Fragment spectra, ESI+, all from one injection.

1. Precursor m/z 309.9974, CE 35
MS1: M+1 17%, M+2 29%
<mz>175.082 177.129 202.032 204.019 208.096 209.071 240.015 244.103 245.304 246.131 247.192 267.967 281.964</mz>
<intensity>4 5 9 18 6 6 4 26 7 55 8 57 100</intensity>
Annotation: Likely inorganic or metal-containing ion. A better scan would help confirm this. Confidence 0.78. RT 3347 s.

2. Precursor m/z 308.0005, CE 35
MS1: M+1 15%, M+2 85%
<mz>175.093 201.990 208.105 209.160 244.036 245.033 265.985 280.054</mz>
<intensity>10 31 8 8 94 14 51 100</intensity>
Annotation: Likely inorganic or metal-containing ion. A better scan would help confirm this. Confidence 0.78. RT 3347 s.

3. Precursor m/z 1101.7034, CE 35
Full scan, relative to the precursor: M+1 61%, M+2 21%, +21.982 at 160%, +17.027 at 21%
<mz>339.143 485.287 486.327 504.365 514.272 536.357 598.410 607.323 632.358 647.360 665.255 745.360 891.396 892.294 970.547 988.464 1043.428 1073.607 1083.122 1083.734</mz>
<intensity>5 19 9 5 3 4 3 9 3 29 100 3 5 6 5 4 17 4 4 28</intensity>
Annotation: [M+H]+ of C60H92N8O11; a weak lead is Aureobasidin A, CCC(C)C1NC(=O)C2CCCN2C(=O)C(Cc2ccccc2)N(C)C(=O)C(Cc2ccccc2)NC(=O)C(C(C)C)N(C)C(=O)C(C(C)CC)OC(=O)C(C(C)(C)O)N(C)C(=O)C(CC(C)C)NC(=O)C(C(C)C)N(C)C1=O or something close to it. A better scan would help confirm this. Confidence 0.53. RT 3346 s.
Assigned peaks: 970.547: C54H76N5O11+ | 665.255: C32H37N6O10+
Ranked candidates for C60H92N8O11 [M+H]+: Aureobasidin A, CCC(C)C1NC(=O)C2CCCN2C(=O)C(Cc2ccccc2)N(C)C(=O)C(Cc2ccccc2)NC(=O)C(C(C)C)N(C)C(=O)C(C(C)CC)OC(=O)C(C(C)(C)O)N(C)C(=O)C(CC(C)C)NC(=O)C(C(C)C)N(C)C1=O: 0.53 | none of these: 0.47

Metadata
Species named by the depositors: Brassica oleracea var. capitata
Mass spectrometer: LTQ-FT (Thermo Fisher Scientific)
Sample: tissue: leaf; organism: Brassica oleracea var. capitata; cultivar: YR Tenkuu
Project: Comparison of leaf metabolites among cabbage varieties
Accession: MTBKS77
